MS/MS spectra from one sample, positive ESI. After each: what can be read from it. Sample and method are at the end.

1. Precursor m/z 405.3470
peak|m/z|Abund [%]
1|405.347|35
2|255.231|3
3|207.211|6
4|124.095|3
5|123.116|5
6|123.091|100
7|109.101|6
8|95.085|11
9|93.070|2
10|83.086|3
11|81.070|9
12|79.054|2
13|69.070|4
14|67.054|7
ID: Best ion formula, uncertain: C25H45N2O2+. Retention 446 s.
Peak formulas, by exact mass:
  67.054 = C5H7+
  81.070 = C6H9+
  95.085 = C7H11+
  109.101 = C8H13+
  123.091 = C7H11N2+
  123.116 = C9H15+
  207.211 = C15H27+ loss of C10H18N2O2
  405.347 = precursor

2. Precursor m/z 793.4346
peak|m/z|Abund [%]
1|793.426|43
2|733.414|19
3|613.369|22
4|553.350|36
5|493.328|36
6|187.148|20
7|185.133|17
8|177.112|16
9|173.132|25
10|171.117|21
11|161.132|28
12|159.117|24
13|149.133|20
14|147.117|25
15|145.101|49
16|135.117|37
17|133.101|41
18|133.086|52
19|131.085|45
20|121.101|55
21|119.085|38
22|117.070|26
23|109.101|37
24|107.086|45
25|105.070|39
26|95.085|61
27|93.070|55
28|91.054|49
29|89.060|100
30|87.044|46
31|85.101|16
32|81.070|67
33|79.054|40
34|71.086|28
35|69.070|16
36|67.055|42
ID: Losses from the precursor: C2H4O2 to 733.414. Small ions: 173.132 C13H17+, 171.117 C13H15+, 161.132 C12H17+, 159.117 C12H15+, 149.133 C11H17+, 147.117 C11H15+, 145.101 C11H13+, 135.117 C10H15+, 131.085 C10H11+, 121.101 C9H13+, 119.085 C9H11+, 117.070 C9H9+, 109.101 C8H13+, 107.086 C8H11+, 105.070 C8H9+, 95.085 C7H11+, 93.070 C7H9+, 91.054 C7H7+, 89.060 C4H9O2+, 87.044 C4H7O2+, 85.101 C6H13+, 81.070 C6H9+, 79.054 C6H7+, 71.086 C5H11+, 69.070 C5H9+, 67.055 C5H7+. Formula: undetermined. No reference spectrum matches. Retention 447 s.

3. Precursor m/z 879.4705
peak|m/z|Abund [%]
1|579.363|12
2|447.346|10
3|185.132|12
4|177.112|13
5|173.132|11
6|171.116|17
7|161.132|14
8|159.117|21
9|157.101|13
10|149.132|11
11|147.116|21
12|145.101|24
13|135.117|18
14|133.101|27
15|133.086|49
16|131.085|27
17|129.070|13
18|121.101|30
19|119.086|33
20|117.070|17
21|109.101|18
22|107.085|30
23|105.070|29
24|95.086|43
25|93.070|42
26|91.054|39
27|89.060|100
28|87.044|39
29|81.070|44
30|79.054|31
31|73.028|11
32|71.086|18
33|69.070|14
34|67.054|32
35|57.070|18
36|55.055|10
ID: Best ion formula, uncertain: C44H72NaO16+. This ion alone may not settle the call. Retention 447 s.
Peak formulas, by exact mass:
  55.055 = C4H7+
  57.070 = C4H9+
  67.054 = C5H7+
  69.070 = C5H9+
  71.086 = C5H11+
  73.028 = C3H5O2+
  79.054 = C6H7+
  81.070 = C6H9+
  87.044 = C4H7O2+
  89.060 = C4H9O2+
  91.054 = C7H7+
  93.070 = C7H9+
  95.086 = C7H11+
  105.070 = C8H9+
  107.085 = C8H11+
  109.101 = C8H13+
  117.070 = C9H9+
  119.086 = C9H11+
  121.101 = C9H13+
  129.070 = C10H9+
  131.085 = C10H11+
  135.117 = C10H15+
  145.101 = C11H13+
  147.116 = C11H15+
  149.132 = C11H17+
  157.101 = C12H13+
  159.117 = C12H15+
  161.132 = C12H17+
  171.116 = C13H15+
  173.132 = C13H17+
  177.112 = C8H17O4+
  185.132 = C14H17+
  579.363 = C34H52NaO6+

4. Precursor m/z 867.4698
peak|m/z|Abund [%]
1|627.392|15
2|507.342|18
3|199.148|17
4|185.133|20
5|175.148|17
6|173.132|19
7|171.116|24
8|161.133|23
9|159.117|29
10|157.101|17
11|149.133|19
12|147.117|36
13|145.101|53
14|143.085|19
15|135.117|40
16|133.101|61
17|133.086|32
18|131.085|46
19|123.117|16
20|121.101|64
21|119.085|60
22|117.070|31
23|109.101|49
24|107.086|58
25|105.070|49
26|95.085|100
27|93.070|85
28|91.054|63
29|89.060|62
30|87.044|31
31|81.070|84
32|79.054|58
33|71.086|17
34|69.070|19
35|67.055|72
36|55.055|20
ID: Likely formula C43H72O16 ([M+Na]+, ion C43H72NaO16+). This ion alone may not settle the call. Retention 446 s.
Peak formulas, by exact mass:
  55.055 = C4H7+
  67.055 = C5H7+
  69.070 = C5H9+
  71.086 = C5H11+
  79.054 = C6H7+
  81.070 = C6H9+
  87.044 = C4H7O2+
  89.060 = C4H9O2+
  91.054 = C7H7+
  93.070 = C7H9+
  95.085 = C7H11+
  105.070 = C8H9+
  107.086 = C8H11+
  109.101 = C8H13+
  117.070 = C9H9+
  119.085 = C9H11+
  121.101 = C9H13+
  123.117 = C9H15+
  131.085 = C10H11+
  135.117 = C10H15+
  143.085 = C11H11+
  145.101 = C11H13+
  147.117 = C11H15+
  149.133 = C11H17+
  157.101 = C12H13+
  159.117 = C12H15+
  161.133 = C12H17+
  171.116 = C13H15+
  173.132 = C13H17+
  175.148 = C13H19+
  185.133 = C14H17+
  199.148 = C15H19+
  507.342 = C31H48NaO4+
  627.392 = C30H59O13+

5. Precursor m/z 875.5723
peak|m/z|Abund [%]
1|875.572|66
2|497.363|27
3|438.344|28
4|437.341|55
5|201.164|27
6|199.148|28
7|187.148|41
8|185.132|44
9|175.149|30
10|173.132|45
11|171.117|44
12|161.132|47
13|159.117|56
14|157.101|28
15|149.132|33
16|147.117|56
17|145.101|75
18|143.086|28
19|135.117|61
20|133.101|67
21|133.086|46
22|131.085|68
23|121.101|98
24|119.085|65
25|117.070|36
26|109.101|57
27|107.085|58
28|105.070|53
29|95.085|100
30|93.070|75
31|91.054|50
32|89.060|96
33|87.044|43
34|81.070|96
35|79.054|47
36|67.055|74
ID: Small ions: 173.132 C13H17+, 171.117 C13H15+, 161.132 C12H17+, 159.117 C12H15+, 157.101 C12H13+, 149.132 C11H17+, 147.117 C11H15+, 145.101 C11H13+, 143.086 C11H11+, 135.117 C10H15+, 131.085 C10H11+, 121.101 C9H13+, 119.085 C9H11+, 117.070 C9H9+, 109.101 C8H13+, 107.085 C8H11+, 105.070 C8H9+, 95.085 C7H11+, 93.070 C7H9+, 91.054 C7H7+, 89.060 C4H9O2+, 87.044 C4H7O2+, 81.070 C6H9+, 79.054 C6H7+, 67.055 C5H7+. Formula: undetermined. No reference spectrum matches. Retention 449 s.

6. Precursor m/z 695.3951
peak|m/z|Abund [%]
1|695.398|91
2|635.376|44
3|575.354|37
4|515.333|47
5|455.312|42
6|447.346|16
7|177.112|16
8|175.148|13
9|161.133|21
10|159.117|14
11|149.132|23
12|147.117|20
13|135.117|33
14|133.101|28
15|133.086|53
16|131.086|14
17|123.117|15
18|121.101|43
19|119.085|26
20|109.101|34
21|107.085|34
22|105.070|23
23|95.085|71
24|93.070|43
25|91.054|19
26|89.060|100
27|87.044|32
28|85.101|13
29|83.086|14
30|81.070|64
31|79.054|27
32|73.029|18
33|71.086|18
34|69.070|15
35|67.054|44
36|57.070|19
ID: Losses from the precursor: C2H4O2 to 635.376, C6H12O6 to 515.333. Small ions: 161.133 C12H17+, 159.117 C12H15+, 149.132 C11H17+, 147.117 C11H15+, 135.117 C10H15+, 131.086 C10H11+, 123.117 C9H15+, 121.101 C9H13+, 119.085 C9H11+, 109.101 C8H13+, 107.085 C8H11+, 105.070 C8H9+, 95.085 C7H11+, 93.070 C7H9+, 91.054 C7H7+, 89.060 C4H9O2+, 87.044 C4H7O2+, 85.101 C6H13+, 83.086 C6H11+, 81.070 C6H9+, 79.054 C6H7+, 73.029 C3H5O2+, 71.086 C5H11+, 69.070 C5H9+, 67.054 C5H7+, 57.070 C4H9+. Candidate ion formulas, none certain: C32H59N2O14+ (score 0.14, explains 100%). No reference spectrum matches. Retention 445 s.

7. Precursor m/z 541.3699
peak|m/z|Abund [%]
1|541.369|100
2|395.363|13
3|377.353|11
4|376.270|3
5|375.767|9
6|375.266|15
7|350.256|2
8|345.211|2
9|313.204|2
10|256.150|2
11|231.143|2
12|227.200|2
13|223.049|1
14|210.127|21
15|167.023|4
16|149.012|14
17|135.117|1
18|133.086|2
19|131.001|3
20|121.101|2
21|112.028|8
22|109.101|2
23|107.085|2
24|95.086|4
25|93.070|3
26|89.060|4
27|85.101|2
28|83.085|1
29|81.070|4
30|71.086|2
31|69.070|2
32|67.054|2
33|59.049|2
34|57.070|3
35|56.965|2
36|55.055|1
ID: Small ions: 135.117 C10H15+, 121.101 C9H13+, 109.101 C8H13+, 107.085 C8H11+, 95.086 C7H11+, 93.070 C7H9+, 89.060 C4H9O2+, 85.101 C6H13+, 83.085 C6H11+, 81.070 C6H9+, 71.086 C5H11+, 69.070 C5H9+, 67.054 C5H7+, 59.049 C3H7O+, 57.070 C4H9+, 55.055 C4H7+. Formula: undetermined. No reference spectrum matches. Retention 448 s.

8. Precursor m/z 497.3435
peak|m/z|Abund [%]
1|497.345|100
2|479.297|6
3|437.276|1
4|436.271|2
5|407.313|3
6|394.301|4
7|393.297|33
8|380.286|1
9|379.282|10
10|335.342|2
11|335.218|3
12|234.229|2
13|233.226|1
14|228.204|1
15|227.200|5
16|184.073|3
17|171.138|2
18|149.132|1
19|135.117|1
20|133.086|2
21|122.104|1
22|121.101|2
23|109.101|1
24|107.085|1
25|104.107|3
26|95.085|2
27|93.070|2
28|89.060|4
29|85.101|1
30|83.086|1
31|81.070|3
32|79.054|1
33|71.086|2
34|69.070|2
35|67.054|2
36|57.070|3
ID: Best ion formula, uncertain: C26H50NaO7+. Retention 449 s.
Peak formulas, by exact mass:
  57.070 = C4H9+
  67.054 = C5H7+
  69.070 = C5H9+
  71.086 = C5H11+
  79.054 = C6H7+
  81.070 = C6H9+
  85.101 = C6H13+
  93.070 = C7H9+
  95.085 = C7H11+
  109.101 = C8H13+
  121.101 = C9H13+
  135.117 = C10H15+
  149.132 = C11H17+
  171.138 = C10H19O2+
  184.073 = C9H12O4+•
  227.200 = C14H27O2+
  335.218 = C18H32NaO4+ loss of C8H18O3
  497.345 = precursor

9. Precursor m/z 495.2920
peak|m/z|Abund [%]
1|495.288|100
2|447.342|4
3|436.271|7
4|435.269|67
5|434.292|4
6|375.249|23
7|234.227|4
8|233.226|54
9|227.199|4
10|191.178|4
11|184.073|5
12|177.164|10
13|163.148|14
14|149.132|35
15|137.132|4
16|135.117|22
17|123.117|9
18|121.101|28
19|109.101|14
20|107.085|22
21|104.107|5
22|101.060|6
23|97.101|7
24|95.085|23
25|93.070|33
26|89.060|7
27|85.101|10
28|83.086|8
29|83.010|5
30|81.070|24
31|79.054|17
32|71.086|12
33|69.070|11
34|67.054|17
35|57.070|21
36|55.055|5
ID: Small ions: 163.148 C12H19+, 149.132 C11H17+, 137.132 C10H17+, 135.117 C10H15+, 123.117 C9H15+, 121.101 C9H13+, 109.101 C8H13+, 107.085 C8H11+, 104.107 C5H14NO+, 97.101 C7H13+, 95.085 C7H11+, 93.070 C7H9+, 89.060 C4H9O2+, 85.101 C6H13+, 83.086 C6H11+, 81.070 C6H9+, 79.054 C6H7+, 71.086 C5H11+, 69.070 C5H9+, 67.054 C5H7+, 57.070 C4H9+, 55.055 C4H7+. Candidate ion formulas, none certain: C25H44NaO8+ (score 0.09, explains 100%). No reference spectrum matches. Retention 448 s.

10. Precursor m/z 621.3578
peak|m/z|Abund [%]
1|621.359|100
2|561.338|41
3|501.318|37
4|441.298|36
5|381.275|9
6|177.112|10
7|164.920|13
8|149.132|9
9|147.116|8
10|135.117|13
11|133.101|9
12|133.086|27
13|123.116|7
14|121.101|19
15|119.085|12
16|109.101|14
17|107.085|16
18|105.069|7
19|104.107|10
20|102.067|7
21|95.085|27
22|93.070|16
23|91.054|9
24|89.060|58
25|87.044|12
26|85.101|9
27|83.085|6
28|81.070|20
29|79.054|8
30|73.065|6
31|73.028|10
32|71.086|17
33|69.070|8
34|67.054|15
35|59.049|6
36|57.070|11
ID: Losses from the precursor: C2H4O2 to 561.338, C6H12O6 to 441.298. Small ions: 149.132 C11H17+, 147.116 C11H15+, 135.117 C10H15+, 123.116 C9H15+, 121.101 C9H13+, 119.085 C9H11+, 109.101 C8H13+, 107.085 C8H11+, 105.069 C8H9+, 104.107 C5H14NO+, 95.085 C7H11+, 93.070 C7H9+, 91.054 C7H7+, 89.060 C4H9O2+, 87.044 C4H7O2+, 85.101 C6H13+, 83.085 C6H11+, 81.070 C6H9+, 79.054 C6H7+, 73.028 C3H5O2+, 71.086 C5H11+, 69.070 C5H9+, 67.054 C5H7+, 59.049 C3H7O+, 57.070 C4H9+. Candidate ion formulas, none certain: C29H53N2O12+ (score 0.10, explains 96%). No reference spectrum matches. Retention 448 s.

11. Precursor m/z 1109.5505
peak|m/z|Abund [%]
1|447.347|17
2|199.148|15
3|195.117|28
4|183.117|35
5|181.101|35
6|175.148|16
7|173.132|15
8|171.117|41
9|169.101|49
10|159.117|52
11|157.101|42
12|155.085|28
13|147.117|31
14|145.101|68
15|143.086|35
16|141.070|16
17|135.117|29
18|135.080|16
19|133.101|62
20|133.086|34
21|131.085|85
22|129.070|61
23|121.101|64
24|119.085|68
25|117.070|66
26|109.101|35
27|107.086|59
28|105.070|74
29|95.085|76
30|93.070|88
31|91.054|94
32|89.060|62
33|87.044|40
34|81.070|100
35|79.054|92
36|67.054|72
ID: Small ions: 173.132 C13H17+, 171.117 C13H15+, 169.101 C13H13+, 159.117 C12H15+, 157.101 C12H13+, 155.085 C12H11+, 147.117 C11H15+, 145.101 C11H13+, 143.086 C11H11+, 141.070 C11H9+, 135.117 C10H15+, 131.085 C10H11+, 129.070 C10H9+, 121.101 C9H13+, 119.085 C9H11+, 117.070 C9H9+, 109.101 C8H13+, 107.086 C8H11+, 105.070 C8H9+, 95.085 C7H11+, 93.070 C7H9+, 91.054 C7H7+, 89.060 C4H9O2+, 87.044 C4H7O2+, 81.070 C6H9+, 79.054 C6H7+, 67.054 C5H7+. Formula: undetermined. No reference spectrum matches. Retention 445 s.

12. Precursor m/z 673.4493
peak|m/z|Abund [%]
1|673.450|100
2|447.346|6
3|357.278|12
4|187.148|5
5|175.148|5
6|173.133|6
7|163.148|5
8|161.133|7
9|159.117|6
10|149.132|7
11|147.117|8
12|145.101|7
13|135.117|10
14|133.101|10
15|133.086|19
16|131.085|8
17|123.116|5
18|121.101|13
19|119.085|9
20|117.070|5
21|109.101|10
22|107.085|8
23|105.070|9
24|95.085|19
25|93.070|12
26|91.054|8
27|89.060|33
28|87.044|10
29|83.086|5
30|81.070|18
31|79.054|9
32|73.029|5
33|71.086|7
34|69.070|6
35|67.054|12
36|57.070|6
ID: Best ion formula, uncertain: C34H66NaO11+. This ion alone may not settle the call. Retention 444 s.
Peak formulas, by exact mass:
  57.070 = C4H9+
  67.054 = C5H7+
  69.070 = C5H9+
  71.086 = C5H11+
  73.029 = C3H5O2+
  79.054 = C6H7+
  81.070 = C6H9+
  83.086 = C6H11+
  87.044 = C4H7O2+
  89.060 = C4H9O2+
  91.054 = C7H7+
  93.070 = C7H9+
  95.085 = C7H11+
  105.070 = C8H9+
  107.085 = C8H11+
  109.101 = C8H13+
  117.070 = C9H9+
  119.085 = C9H11+
  121.101 = C9H13+
  123.116 = C9H15+
  131.085 = C10H11+
  135.117 = C10H15+
  145.101 = C11H13+
  147.117 = C11H15+
  149.132 = C11H17+
  159.117 = C12H15+
  161.133 = C12H17+
  163.148 = C12H19+
  173.133 = C13H17+
  175.148 = C13H19+
  187.148 = C14H19+
  447.346 = C26H48NaO4+
  673.450 = precursor

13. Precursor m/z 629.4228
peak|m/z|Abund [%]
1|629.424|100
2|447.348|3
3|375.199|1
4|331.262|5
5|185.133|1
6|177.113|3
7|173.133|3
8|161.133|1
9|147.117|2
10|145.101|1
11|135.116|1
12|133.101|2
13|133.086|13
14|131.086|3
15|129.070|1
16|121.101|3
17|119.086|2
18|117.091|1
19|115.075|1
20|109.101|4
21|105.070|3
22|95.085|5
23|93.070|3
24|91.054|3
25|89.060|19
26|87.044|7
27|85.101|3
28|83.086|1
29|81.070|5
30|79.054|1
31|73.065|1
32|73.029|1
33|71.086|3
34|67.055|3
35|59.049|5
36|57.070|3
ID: Best ion formula, uncertain: C32H62NaO10+. This ion alone may not settle the call. Retention 446 s.
Peak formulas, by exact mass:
  57.070 = C4H9+
  59.049 = C3H7O+
  67.055 = C5H7+
  71.086 = C5H11+
  73.029 = C3H5O2+
  73.065 = C4H9O+
  79.054 = C6H7+
  81.070 = C6H9+
  83.086 = C6H11+
  85.101 = C6H13+
  87.044 = C4H7O2+
  89.060 = C4H9O2+
  91.054 = C7H7+
  93.070 = C7H9+
  95.085 = C7H11+
  105.070 = C8H9+
  109.101 = C8H13+
  115.075 = C6H11O2+
  117.091 = C6H13O2+
  119.086 = C9H11+
  121.101 = C9H13+
  129.070 = C10H9+
  131.086 = C10H11+
  135.116 = C10H15+
  145.101 = C11H13+
  147.117 = C11H15+
  161.133 = C12H17+
  173.133 = C13H17+
  177.113 = C8H17O4+
  185.133 = C14H17+
  629.424 = precursor

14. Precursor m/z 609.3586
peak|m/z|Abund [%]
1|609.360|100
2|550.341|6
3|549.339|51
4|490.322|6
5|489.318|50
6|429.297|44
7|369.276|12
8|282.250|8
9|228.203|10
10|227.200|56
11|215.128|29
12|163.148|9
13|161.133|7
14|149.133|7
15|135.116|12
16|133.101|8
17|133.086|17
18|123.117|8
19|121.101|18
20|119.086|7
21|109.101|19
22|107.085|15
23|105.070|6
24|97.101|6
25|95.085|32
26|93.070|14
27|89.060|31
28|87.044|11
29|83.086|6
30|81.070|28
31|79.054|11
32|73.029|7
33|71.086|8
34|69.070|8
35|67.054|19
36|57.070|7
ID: Losses from the precursor: C2H4O2 to 549.339, C6H12O6 to 429.297. Small ions: 163.148 C12H19+, 161.133 C12H17+, 149.133 C11H17+, 135.116 C10H15+, 123.117 C9H15+, 121.101 C9H13+, 119.086 C9H11+, 109.101 C8H13+, 107.085 C8H11+, 105.070 C8H9+, 97.101 C7H13+, 95.085 C7H11+, 93.070 C7H9+, 89.060 C4H9O2+, 87.044 C4H7O2+, 83.086 C6H11+, 81.070 C6H9+, 79.054 C6H7+, 73.029 C3H5O2+, 71.086 C5H11+, 69.070 C5H9+, 67.054 C5H7+, 57.070 C4H9+. Candidate ion formulas, none certain: C31H54NaO10+ (score 0.17, explains 97%). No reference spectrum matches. Retention 444 s.

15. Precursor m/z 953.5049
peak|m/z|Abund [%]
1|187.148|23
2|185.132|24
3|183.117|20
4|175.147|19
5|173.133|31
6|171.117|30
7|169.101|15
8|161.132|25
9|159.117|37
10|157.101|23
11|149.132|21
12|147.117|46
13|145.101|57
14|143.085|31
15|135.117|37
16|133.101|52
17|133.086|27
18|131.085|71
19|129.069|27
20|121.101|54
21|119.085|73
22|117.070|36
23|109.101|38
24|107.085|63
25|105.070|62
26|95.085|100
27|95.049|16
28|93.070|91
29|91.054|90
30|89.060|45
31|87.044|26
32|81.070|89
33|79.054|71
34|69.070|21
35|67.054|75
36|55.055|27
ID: Best ion formula, uncertain: C47H78NaO18+. This ion alone may not settle the call. Retention 448 s.
Peak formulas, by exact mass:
  55.055 = C4H7+
  67.054 = C5H7+
  69.070 = C5H9+
  79.054 = C6H7+
  81.070 = C6H9+
  87.044 = C4H7O2+
  89.060 = C4H9O2+
  91.054 = C7H7+
  93.070 = C7H9+
  95.049 = C6H7O+
  95.085 = C7H11+
  105.070 = C8H9+
  107.085 = C8H11+
  109.101 = C8H13+
  117.070 = C9H9+
  119.085 = C9H11+
  121.101 = C9H13+
  129.069 = C10H9+
  131.085 = C10H11+
  135.117 = C10H15+
  143.085 = C11H11+
  145.101 = C11H13+
  147.117 = C11H15+
  149.132 = C11H17+
  157.101 = C12H13+
  159.117 = C12H15+
  161.132 = C12H17+
  169.101 = C13H13+
  171.117 = C13H15+
  173.133 = C13H17+
  175.147 = C13H19+
  183.117 = C14H15+
  185.132 = C14H17+
  187.148 = C14H19+

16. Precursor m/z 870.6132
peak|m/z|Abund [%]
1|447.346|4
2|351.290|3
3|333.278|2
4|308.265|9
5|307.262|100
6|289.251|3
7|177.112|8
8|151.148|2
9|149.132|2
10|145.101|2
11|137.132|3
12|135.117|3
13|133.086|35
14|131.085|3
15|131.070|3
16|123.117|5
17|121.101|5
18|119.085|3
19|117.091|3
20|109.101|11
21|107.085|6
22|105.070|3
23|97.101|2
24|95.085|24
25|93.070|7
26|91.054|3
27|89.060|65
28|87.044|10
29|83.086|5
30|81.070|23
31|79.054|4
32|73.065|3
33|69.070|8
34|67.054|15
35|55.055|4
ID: Best ion formula, uncertain: C44H88NO15+. Retention 450 s.
Peak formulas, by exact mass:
  67.054 = C5H7+
  69.070 = C5H9+
  79.054 = C6H7+
  81.070 = C6H9+
  83.086 = C6H11+
  87.044 = C4H7O2+
  89.060 = C4H9O2+
  93.070 = C7H9+
  95.085 = C7H11+
  107.085 = C8H11+
  109.101 = C8H13+
  121.101 = C9H13+
  123.117 = C9H15+
  177.112 = C8H17O4+
  307.262 = C20H35O2+
Ranked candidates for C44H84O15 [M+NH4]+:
  CCCCCC=CCC=CCCCCCCCC(=O)OCCOCCOCCOCCOCCOCCOCCOCCOCCOCCOCCOCCOCCO (in silico): 14%
  something else: 86%

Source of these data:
Sample origin: Homo sapiens
Acquired on: Q Exactive
Study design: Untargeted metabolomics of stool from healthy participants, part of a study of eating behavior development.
Extract: ethanol-water (9:1)
Method: C18 RP-UHPLC, Q Exactive, positive mode
Material: stool
Clinical group: healthy
Data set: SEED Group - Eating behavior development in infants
Tags: Metabolomics
